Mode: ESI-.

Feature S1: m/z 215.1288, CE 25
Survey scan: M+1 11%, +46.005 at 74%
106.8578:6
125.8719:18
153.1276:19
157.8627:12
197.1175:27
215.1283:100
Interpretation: Mass differences fit H2O to 197.1175. C11H19O4-; most likely C11H20O4 as [M-H]-. No structure assigned. Observed at 21.9 min.
Ranked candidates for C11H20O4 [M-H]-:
  0.30 Undecanedioic acid, O=C(O)CCCCCCCCCC(=O)O
  0.70 something else

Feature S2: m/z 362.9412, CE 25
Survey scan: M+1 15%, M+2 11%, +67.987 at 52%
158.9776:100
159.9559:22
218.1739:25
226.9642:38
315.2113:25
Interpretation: Reads as inorganic or metal-containing ion. Observed at 21.8 min.

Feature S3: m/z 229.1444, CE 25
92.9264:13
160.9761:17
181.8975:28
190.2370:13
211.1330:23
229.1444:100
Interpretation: Mass differences fit H2O to 211.1330. Best ion formula, uncertain: C12H21O4-. Observed at 21.9 min.

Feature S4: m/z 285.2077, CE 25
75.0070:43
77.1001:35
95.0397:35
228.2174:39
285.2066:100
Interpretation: Best ion formula, uncertain: C16H29O4-. A better scan would help confirm this. Observed at 21.9 min.

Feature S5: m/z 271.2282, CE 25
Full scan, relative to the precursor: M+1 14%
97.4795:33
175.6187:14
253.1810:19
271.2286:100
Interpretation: Best ion formula, uncertain: C16H31O3-. A better scan would help confirm this. Observed at 21.9 min.

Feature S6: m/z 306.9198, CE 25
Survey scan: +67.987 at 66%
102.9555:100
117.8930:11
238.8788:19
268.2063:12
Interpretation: Reads as inorganic or metal-containing ion. Observed at 21.9 min.

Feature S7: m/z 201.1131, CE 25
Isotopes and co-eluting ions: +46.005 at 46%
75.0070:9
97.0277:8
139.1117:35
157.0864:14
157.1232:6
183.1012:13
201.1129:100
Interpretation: Mass differences fit CO2 to 157.1232. Tentatively Sebacic acid, O=C(O)CCCCCCCCC(=O)O (C10H18O4, [M-H]-). Observed at 21.8 min.

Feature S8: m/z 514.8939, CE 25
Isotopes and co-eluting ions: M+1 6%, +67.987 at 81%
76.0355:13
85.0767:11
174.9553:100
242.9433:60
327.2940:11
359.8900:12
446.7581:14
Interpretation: Reads as inorganic or metal-containing ion. Observed at 21.9 min.

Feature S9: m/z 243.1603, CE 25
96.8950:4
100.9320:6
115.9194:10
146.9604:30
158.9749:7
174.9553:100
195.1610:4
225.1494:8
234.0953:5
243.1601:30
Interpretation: Best ion formula, uncertain: C13H23O4-. Much of the strong signal is not assigned to this ion. The spectrum may be mixed. Observed at 21.8 min.

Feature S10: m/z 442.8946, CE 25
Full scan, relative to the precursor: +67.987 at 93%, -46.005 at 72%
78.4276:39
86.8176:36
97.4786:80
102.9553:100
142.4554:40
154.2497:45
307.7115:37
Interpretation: Best ion formula, uncertain: C13H6Cl2N2NaO6S2-. This ion alone may not settle the call. Much of the strong signal is not assigned to this ion. Observed at 21.9 min.

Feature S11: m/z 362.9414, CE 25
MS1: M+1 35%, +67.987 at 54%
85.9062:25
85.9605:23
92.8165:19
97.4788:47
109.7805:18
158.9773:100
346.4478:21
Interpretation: Reads as inorganic or metal-containing ion. A better scan would help confirm this. Observed at 21.9 min.

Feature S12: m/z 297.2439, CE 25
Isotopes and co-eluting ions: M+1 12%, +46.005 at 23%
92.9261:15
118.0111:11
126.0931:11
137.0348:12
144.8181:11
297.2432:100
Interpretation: Best ion formula, uncertain: C18H33O3-. Observed at 21.8 min.

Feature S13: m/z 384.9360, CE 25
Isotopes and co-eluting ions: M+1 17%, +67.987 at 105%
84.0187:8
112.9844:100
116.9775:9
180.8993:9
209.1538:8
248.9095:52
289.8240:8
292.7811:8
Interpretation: Reads as inorganic or metal-containing ion. Observed at 21.9 min.

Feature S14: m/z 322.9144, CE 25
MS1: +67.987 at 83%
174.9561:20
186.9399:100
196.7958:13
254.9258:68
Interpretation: Reads as salt cluster ion (C2H6O7F3Na2K2-). Observed at 21.9 min.

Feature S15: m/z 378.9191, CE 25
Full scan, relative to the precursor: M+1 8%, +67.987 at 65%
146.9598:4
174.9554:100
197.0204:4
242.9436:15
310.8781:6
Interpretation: Reads as inorganic or metal-containing ion. Observed at 21.9 min.

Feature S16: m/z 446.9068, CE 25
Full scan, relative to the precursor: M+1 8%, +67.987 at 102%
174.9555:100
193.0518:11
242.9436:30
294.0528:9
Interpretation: Reads as inorganic or metal-containing ion. Observed at 21.9 min.

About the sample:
Sample origin: Homo sapiens
Mass spectrometer: Thermo Q Exactive Orbitrap
Medium: DMEM with 10% fetal bovine serum
Method: negative ion mode
Material: renal cancer cells
Extract: methanol-chloroform lipid extraction
Genotype: STBD1 knockdown (shSTBD1)
Strain: RCC4
Dataset: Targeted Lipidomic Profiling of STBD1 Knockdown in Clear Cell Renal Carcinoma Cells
